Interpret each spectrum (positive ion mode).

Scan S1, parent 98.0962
- Abundant, >25%: 57.070 [C4H9+ (loss of C2H3N)]
- Less abundant, 5-25%: 59.977
Interpretation: The ion is C6H12N+. This scan alone may not settle the call. Confidence 0.97. Retention 63 s. CE 50.

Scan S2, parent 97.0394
- Abundant, >25%: 97.039 [C4H5N2O+ (precursor)]
- Less abundant, 5-25%: 72.042; 69.045 [C3H5N2+ (loss of CO)]
Interpretation: C4H5N2O+; most likely C4H4N2O as [M+H]+. No structure assigned. Confidence 0.83. The spectrum may be mixed. Retention 63 s. CE 50.
Possible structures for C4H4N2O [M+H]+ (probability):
- 1H-imidazole-5-carbaldehyde, O=Cc1cnc[nH]1 (0.12)
- Pyrimidone, Oc1ncccn1 (0.08)
- other (0.80)

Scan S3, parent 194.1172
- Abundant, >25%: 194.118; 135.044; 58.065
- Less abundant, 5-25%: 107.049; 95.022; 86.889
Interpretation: Mass differences fit C3H9N to 135.044. Low-mass fragments fit 107.049 C7H7O+, 58.065 C3H8N+. Retention 64 s. CE 50.

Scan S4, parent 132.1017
- Abundant, >25%: 86.096 [C5H12N+ (loss of CH2O2)]
- Less abundant, 5-25%: 132.103 [C6H14NO2+ (precursor)]; 108.922; 44.049 [C2H6N+ (loss of C4H8O2)]
Interpretation: C6H14NO2+; most likely C6H13NO2 as [M+H]+. No structure assigned. Class: Carboxylic acids and derivatives. Confidence 0.83. Retention 64 s. CE 50.
Possible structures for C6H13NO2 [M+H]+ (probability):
- Isoleucine, CCC(C)C(N)C(=O)O (0.19)
- Leucine, CC(C)CC(N)C(=O)O (0.04)
- other (0.77)

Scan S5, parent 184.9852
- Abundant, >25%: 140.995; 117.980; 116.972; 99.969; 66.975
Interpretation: Reads as inorganic or metal-containing ion. Confidence 0.65. Retention 64 s. CE 50.

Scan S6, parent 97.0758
- Abundant, >25%: 97.076 [C5H9N2+ (precursor)]
- Less abundant, 5-25%: 70.065 [C4H8N+ (loss of HCN)]; 69.045 [C3H5N2+ (loss of C2H4)]
- Low abundance, <5%: 42.034 [C2H4N+ (loss of C3H5N)]
Interpretation: C5H9N2+; most likely C5H8N2 as [M+H]+. No structure assigned. Confidence 0.88. Retention 64 s. CE 50.

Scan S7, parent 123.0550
- Abundant, >25%: 123.055 [C6H7N2O+ (precursor)]
- Less abundant, 5-25%: 80.049 [C5H6N+ (loss of HNCO)]
- Low abundance, <5%: 96.044 [C5H6NO+ (loss of HCN)]; 83.050 [C5H7O+ (loss of CN2)]; 81.069; 78.034 [C5H4N+ (loss of CH3NO)]; 76.094
Interpretation: Likely Nicotinamide, NC(=O)c1cccnc1 or a close isomer (C6H6N2O, [M+H]+). Class: Pyridines and derivatives. Confidence 0.71. Retention 65 s. CE 50.
Possible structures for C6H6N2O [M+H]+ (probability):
- Nicotinamide, NC(=O)c1cccnc1 (0.44)
- other (0.56)

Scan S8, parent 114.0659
- Abundant, >25%: 114.066 [C4H8N3O+ (precursor)]; 44.049 [C2H6N+ (loss of C2H2N2O)]
- Less abundant, 5-25%: 96.918; 96.081; 79.054; 72.081; 69.070; 68.050; 44.013 [CH2NO+ (loss of C3H6N2)]
Interpretation: C4H8N3O+; most likely C4H7N3O as [M+H]+. No structure assigned. This scan alone may not settle the call. Confidence 0.92. The spectrum may be mixed. Retention 65 s. CE 50.
Possible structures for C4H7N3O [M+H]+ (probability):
- Creatinine, CN1CC(=O)NC1=N (0.44)
- other (0.56)

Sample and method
Mass spectrometer: Thermo Orbitrap Exploris 240
Run type: pooled QC
Sample: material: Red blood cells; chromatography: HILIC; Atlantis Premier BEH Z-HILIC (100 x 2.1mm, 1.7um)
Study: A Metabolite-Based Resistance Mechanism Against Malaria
